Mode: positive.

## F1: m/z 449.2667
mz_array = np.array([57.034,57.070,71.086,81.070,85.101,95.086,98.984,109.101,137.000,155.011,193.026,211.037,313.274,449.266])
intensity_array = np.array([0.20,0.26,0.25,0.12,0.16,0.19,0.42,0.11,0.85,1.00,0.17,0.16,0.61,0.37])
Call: Likely formula C22H41O7P ([M+H]+, ion C22H42O7P+). Another ion of the same compound would help confirm this. (p = 0.74). tR 394 s.
Peak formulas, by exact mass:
  449.266 C22H42O7P+ precursor
  313.274 C19H37O3+
  211.037 C6H12O6P+
  193.026 C6H10O5P+
  155.011 C3H8O5P+
  137.000 C3H6O4P+
  109.101 C8H13+
  98.984 H4O4P+
  95.086 C7H11+
  85.101 C6H13+
  81.070 C6H9+
  71.086 C5H11+
  57.070 C4H9+
  57.034 C3H5O+

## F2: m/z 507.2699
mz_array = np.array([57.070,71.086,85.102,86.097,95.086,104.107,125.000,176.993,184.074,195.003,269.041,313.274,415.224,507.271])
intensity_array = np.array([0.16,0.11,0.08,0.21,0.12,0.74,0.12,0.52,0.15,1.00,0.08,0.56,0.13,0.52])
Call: By mass alone: 104.107 C5H14NO+, 95.086 C7H11+, 86.097 C5H12N+, 85.102 C6H13+, 71.086 C5H11+, 57.070 C4H9+. Possible markers: 104.107 (choline). Formula: undetermined. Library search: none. tR 395 s.

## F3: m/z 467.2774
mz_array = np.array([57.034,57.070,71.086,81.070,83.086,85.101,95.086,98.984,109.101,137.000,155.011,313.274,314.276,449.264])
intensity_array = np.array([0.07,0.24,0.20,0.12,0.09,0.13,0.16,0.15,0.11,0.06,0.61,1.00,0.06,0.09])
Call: Ion formula probably C22H44O8P+. (p = 0.68). tR 395 s.
Peak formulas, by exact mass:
  313.274 C19H37O3+
  155.011 C3H8O5P+
  137.000 C3H6O4P+
  109.101 C8H13+
  98.984 H4O4P+
  95.086 C7H11+
  85.101 C6H13+
  83.086 C6H11+
  81.070 C6H9+
  71.086 C5H11+
  57.070 C4H9+
  57.034 C3H5O+

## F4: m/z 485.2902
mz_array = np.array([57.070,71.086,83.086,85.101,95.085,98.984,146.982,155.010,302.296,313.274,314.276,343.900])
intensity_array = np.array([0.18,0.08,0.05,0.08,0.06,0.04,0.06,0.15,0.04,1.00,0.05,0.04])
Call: A weak lead: LPG 16:0, C22H45O9P, [M+H]+. (p = 0.67). tR 395 s.
Peak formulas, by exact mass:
  313.274 C19H37O3+
  155.010 C3H8O5P+
  98.984 H4O4P+
  95.085 C7H11+
  85.101 C6H13+
  83.086 C6H11+
  71.086 C5H11+
  57.070 C4H9+

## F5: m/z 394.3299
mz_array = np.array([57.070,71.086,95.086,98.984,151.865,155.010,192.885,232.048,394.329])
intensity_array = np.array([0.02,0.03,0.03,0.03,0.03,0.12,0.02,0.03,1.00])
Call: By mass alone: 95.086 C7H11+, 71.086 C5H11+, 57.070 C4H9+. Formula: undetermined. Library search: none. tR 395 s.

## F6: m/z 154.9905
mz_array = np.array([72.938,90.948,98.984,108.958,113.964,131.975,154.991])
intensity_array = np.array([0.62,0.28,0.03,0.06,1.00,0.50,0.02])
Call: Likely inorganic or metal-containing ion. (p = 0.80). tR 398 s.

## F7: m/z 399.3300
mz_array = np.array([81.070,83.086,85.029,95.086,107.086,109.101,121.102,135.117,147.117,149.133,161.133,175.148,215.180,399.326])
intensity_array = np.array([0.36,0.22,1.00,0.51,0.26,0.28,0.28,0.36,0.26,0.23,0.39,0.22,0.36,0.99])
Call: By mass alone: 161.133 C12H17+, 149.133 C11H17+, 147.117 C11H15+, 135.117 C10H15+, 121.102 C9H13+, 109.101 C8H13+, 107.086 C8H11+, 95.086 C7H11+, 85.029 C4H5O2+, 83.086 C6H11+, 81.070 C6H9+. Ranked ion formulas (unconfirmed): C24H47O2S+, score 0.17. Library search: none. tR 398 s.

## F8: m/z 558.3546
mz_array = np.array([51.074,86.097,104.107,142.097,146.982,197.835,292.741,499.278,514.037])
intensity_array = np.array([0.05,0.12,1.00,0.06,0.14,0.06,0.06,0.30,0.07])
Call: A weak lead: LPC 19:1, C27H54NO7P, [M+Na]+. (p = 0.94). tR 401 s.
Peak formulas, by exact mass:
  499.278 C24H45NaO7P+ loss of C3H9N
  146.982 C2H5NaO4P+
  104.107 C5H14NO+
  86.097 C5H12N+

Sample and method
Sample origin: Mus musculus
Mass spectrometer: Q Exactive
Preparation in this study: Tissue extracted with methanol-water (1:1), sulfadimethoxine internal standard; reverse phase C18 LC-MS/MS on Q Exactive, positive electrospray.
Material: jejunum
Method: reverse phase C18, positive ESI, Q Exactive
Extract: methanol-water (1:1)
Project: ABX 3D Mouse Plates 1-16
Tags: 3DMouse
